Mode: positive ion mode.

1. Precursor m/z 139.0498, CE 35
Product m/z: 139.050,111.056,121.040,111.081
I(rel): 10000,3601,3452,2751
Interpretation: Neutral losses: H2O to 121.040, CO to 111.056. Fragment formulas: 121.040 C6H5N2O+, 111.056 C5H7N2O+. Likely formula C6H6N2O2 ([M+H]+, ion C6H7N2O2+). The spectrum may be mixed. RT 6.7 min.
Candidates for C6H6N2O2 [M+H]+, with the chance of each: 2-aminonicotinic acid, Nc1ncccc1C(=O)O: 0.31; 3-Aminopicolinic acid, Nc1cccnc1C(=O)O: 0.04; N-(6-oxo-1H-pyridin-3-yl)formamide, O=CNc1ccc(=O)[nH]c1: 0.04; not listed: 0.61

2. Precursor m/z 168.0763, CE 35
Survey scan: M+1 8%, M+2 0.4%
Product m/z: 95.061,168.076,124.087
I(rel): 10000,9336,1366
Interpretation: Neutral losses: CO2 to 124.087. Likely Spinacine, O=C(O)C1Cc2[nH]cnc2CN1 (C7H9N3O2, [M+H]+). Class: Carboxylic acids and derivatives. RT 6.8 min.
Candidates for C7H9N3O2 [M+H]+, with the chance of each: Spinacine, O=C(O)C1Cc2[nH]cnc2CN1: 0.86; not listed: 0.14

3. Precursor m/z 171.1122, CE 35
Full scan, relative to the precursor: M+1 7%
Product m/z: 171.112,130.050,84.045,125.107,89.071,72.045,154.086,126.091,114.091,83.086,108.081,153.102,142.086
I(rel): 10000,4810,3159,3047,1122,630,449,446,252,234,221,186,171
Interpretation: Neutral losses: CH2O2 to 125.107. Likely formula C8H14N2O2 ([M+H]+, ion C8H15N2O2+). Class: Carboxylic acids and derivatives. RT 7.5 min.
Candidates for C8H14N2O2 [M+H]+, with the chance of each: 2-(2-cyanoethylamino)-3-methylbutanoic acid, CC(C)C(NCCC#N)C(=O)O: 0.07; CC1=NCCCCC(C(=O)O)N1: 0.06; not listed: 0.87

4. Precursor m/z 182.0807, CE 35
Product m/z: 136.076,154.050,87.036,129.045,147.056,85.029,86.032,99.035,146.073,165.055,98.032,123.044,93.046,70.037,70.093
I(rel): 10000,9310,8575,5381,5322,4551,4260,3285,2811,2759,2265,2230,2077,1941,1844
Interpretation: Neutral losses: C2H4 to 154.050, CH2O2 to 136.076. By mass alone: 136.076 C8H10NO+, 123.044 C7H7O2+, 85.029 C4H5O2+. Often a marker: 136.076 (tyrosine immonium); isomers are possible. No formula scored well. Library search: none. The spectrum may be mixed. RT 7.1 min.

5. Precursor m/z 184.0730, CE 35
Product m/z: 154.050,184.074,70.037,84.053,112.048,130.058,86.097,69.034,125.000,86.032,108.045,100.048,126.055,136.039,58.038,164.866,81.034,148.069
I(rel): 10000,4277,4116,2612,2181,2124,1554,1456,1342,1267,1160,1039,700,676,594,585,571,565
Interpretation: The ion is C5H15NO4P+. This scan alone may not settle the call. Some main peaks are unassigned, so the spectrum may be mixed. The spectrum may be mixed. RT 6.6 min.

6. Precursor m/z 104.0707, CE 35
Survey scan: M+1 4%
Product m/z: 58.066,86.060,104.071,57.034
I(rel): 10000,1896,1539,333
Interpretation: Neutral losses: H2O to 86.060, CH2O2 to 58.066. Likely 3-aminoisobutanoic acid, CC(CN)C(=O)O (C4H9NO2, [M+H]+). RT 6.5 min.
Candidates for C4H9NO2 [M+H]+, with the chance of each: 3-aminoisobutanoic acid, CC(CN)C(=O)O: 0.70; not listed: 0.30

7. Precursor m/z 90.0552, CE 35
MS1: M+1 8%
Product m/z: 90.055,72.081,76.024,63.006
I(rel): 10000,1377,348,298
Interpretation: The ion is C3H8NO2+. This scan alone may not settle the call. RT 7.2 min.

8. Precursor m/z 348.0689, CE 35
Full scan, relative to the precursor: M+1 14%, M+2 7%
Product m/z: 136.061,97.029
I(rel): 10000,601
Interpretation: Fragment formulas: 136.061 C5H6N5+, 97.029 C5H5O2+. Likely formula C10H14N5O7P ([M+H]+, ion C10H15N5O7P+). RT 7.3 min.
Candidates for C10H14N5O7P [M+H]+, with the chance of each: adenosine 5'-monophosphate, Nc1ncnc2c1ncn2C1OC(COP(=O)(O)O)C(O)C1O: 0.44; 2'-Adenylic acid, Nc1ncnc2c1ncn2C1OC(CO)C(O)C1OP(=O)(O)O: 0.09; Alpha-adenosine monophosphate, Nc1ncnc2ncn(C3OC(COP(=O)(O)O)C(O)C3O)c12: 0.04; not listed: 0.43

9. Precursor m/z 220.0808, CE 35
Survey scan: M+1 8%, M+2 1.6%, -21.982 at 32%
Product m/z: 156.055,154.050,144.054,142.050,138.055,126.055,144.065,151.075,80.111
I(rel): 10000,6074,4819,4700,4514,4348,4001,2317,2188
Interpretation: The ion is C8H14NO6+. RT 6.6 min.

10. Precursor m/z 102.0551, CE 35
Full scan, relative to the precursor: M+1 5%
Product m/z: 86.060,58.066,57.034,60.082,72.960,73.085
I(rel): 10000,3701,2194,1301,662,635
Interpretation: Neutral losses: CO2 to 58.066, CH3NO to 57.034. The ion is C4H8NO2+. RT 7.1 min.

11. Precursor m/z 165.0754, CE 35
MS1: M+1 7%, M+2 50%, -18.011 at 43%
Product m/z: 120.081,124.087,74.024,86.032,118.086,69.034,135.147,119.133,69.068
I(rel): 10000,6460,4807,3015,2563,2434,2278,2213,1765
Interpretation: No formula scored well. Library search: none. RT 6.8 min.

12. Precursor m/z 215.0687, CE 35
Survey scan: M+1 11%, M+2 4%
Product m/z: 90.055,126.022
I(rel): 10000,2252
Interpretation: By mass alone: 90.055 C3H8NO2+. Candidate ion formulas, none certain: C5H15N2O5S+ (86% of fragment height). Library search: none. RT 7.4 min.

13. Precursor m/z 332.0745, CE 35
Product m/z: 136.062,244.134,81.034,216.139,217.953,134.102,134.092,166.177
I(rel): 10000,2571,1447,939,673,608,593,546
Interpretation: Tentatively Deoxyadenosine monophosphate, Nc1ncnc2c1ncn2C1CC(O)C(COP(=O)(O)O)O1 (C10H14N5O6P, [M+H]+). RT 6.8 min.
Candidates for C10H14N5O6P [M+H]+, with the chance of each: Deoxyadenosine monophosphate, Nc1ncnc2c1ncn2C1CC(O)C(COP(=O)(O)O)O1: 0.66; Nc1ncc2ncn(C3CC(O)C(COP(=O)(O)O)O3)c2n1: 0.03; not listed: 0.31

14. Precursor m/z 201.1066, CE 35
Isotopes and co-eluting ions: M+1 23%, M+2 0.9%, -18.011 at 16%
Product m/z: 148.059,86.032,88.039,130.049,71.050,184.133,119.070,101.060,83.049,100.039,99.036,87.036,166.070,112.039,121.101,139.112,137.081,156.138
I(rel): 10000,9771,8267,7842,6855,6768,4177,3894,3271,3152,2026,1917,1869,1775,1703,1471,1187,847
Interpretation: Neutral losses: H2O + NH3 to 166.070. By mass alone: 139.112 C9H15O+, 121.101 C9H13+, 83.049 C5H7O+, 71.050 C4H7O+. No formula scored well. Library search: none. RT 7.2 min.

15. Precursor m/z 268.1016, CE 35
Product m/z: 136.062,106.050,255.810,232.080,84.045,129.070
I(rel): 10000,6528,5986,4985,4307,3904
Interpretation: Neutral losses: C6H10O5 to 106.050. Ion formula probably C9H18NO8+. RT 7.7 min.

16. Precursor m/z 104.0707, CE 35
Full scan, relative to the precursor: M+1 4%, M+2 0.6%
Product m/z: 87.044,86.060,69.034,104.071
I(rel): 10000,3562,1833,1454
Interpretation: Neutral losses: NH3 to 87.044, H2O to 86.060, H2O + NH3 to 69.034. Fragments: 87.044 C4H7O2+, 86.060 C4H8NO+, 69.034 C4H5O+. Likely gamma-Aminobutyric acid, NCCCC(=O)O (C4H9NO2, [M+H]+). RT 7.8 min.
Candidates for C4H9NO2 [M+H]+, with the chance of each: gamma-Aminobutyric acid, NCCCC(=O)O: 0.75; not listed: 0.25

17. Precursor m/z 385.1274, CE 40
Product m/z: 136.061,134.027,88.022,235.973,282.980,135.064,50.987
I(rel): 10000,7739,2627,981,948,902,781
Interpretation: Fragments: 134.027 C4H8NO2S+, 88.022 C3H6NS+. Likely S-adenosylhomocysteine, Nc1ncnc2c1ncn2C1OC(CSCCC(N)C(=O)O)C(O)C1O (C14H20N6O5S, [M+H]+). Class: 5'-deoxyribonucleosides. RT 6.6 min.
Candidates for C14H20N6O5S [M+H]+, with the chance of each: S-adenosylhomocysteine, Nc1ncnc2c1ncn2C1OC(CSCCC(N)C(=O)O)C(O)C1O: 0.90; not listed: 0.10

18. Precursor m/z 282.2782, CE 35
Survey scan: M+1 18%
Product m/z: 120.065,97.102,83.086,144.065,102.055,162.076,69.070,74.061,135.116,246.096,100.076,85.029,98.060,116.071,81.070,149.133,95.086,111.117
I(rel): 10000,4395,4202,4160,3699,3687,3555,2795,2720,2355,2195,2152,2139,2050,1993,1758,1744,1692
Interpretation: The ion is C18H36NO+. RT 6.9 min.

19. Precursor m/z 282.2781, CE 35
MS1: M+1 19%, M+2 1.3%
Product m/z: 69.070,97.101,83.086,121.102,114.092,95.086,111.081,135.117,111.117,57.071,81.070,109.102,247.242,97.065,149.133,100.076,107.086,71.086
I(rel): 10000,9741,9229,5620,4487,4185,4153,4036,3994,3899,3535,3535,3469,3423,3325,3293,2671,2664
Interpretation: Neutral losses: H2O + NH3 to 247.242. Fragments: 97.101 C7H13+, 69.070 C5H9+. Likely formula C18H35NO ([M+H]+, ion C18H36NO+). Class: Fatty Acyls. RT 6.4 min.

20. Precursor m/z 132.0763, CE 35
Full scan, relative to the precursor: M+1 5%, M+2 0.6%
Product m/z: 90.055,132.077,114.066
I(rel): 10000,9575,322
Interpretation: Likely Creatine, CN(CC(=O)O)C(=N)N (C4H9N3O2, [M+H]+). Class: Carboxylic acids and derivatives. RT 7.4 min.
Candidates for C4H9N3O2 [M+H]+, with the chance of each: Creatine, CN(CC(=O)O)C(=N)N: 0.85; not listed: 0.15

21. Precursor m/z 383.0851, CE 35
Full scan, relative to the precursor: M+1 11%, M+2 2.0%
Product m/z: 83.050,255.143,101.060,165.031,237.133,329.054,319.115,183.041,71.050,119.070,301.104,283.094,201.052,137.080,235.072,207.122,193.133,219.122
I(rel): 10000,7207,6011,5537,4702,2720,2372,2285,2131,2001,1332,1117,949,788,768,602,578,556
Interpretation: Neutral losses: 3 H2O to 329.054. Likely formula C10H24O11P2 ([M+H]+, ion C10H25O11P2+). Class: Organooxygen compounds. RT 7.2 min.
Candidates for C10H24O11P2 [M+H]+, with the chance of each: OCC(CO)(CO)COCC(CO)(COP(O)O)COP(O)O: 0.30; OCC(CO)(COCC(CO)(CO)COP(O)O)COP(O)O (in silico): 0.11; not listed: 0.59

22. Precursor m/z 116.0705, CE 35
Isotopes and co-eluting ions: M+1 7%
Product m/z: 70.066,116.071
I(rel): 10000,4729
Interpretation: Neutral losses: CH2O2 to 70.066. Likely formula C5H9NO2 ([M+H]+, ion C5H10NO2+). Class: Carboxylic acids and derivatives. This scan alone may not settle the call. RT 7.3 min.
Candidates for C5H9NO2 [M+H]+, with the chance of each: Proline, O=C(O)C1CCCN1: 0.29; not listed: 0.71

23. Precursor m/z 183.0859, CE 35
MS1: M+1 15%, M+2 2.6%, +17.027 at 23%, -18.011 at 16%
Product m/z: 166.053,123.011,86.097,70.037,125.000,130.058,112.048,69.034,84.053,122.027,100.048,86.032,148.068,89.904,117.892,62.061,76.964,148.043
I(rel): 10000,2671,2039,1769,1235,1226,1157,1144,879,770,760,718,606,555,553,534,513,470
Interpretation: By mass alone: 69.034 C4H5O+, 62.061 C2H8NO+. No formula scored well. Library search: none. RT 7.0 min.

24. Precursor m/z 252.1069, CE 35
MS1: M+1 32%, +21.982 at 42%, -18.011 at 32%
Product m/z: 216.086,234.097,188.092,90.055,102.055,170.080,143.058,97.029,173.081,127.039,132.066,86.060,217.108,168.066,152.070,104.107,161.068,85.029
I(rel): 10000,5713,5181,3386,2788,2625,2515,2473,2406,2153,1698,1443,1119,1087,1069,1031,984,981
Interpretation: Neutral losses: H2O to 234.097, 2 H2O to 216.086, CH2O2 + H2O to 188.092, C6H10O5 to 90.055. By mass alone: 132.066 C5H10NO3+, 104.107 C5H14NO+, 102.055 C4H8NO2+, 97.029 C5H5O2+, 90.055 C3H8NO2+, 86.060 C4H8NO+, 85.029 C4H5O2+. No formula scored well. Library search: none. RT 6.9 min.

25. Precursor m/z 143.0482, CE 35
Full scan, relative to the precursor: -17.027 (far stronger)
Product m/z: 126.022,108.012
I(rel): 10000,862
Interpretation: Neutral losses: NH3 to 126.022. Likely Taurine, NCCS(=O)(=O)O (C2H7NO3S, [M+NH4]+). RT 7.7 min.
Candidates for C2H7NO3S [M+NH4]+, with the chance of each: Taurine, NCCS(=O)(=O)O: 0.77; not listed: 0.23

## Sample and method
Organism: Mus musculus
Instrument: Thermo Q Exactive Orbitrap
Study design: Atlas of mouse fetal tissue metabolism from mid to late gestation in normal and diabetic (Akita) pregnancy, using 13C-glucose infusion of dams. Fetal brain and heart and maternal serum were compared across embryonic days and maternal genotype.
Treatment: 13C-glucose infusion of dam for 3 hours
Health: diabetic pregnancy (hyperglycemic)
Material: fetal heart
Time: embryonic day 10
Genotype: Akita diabetic dam
Study: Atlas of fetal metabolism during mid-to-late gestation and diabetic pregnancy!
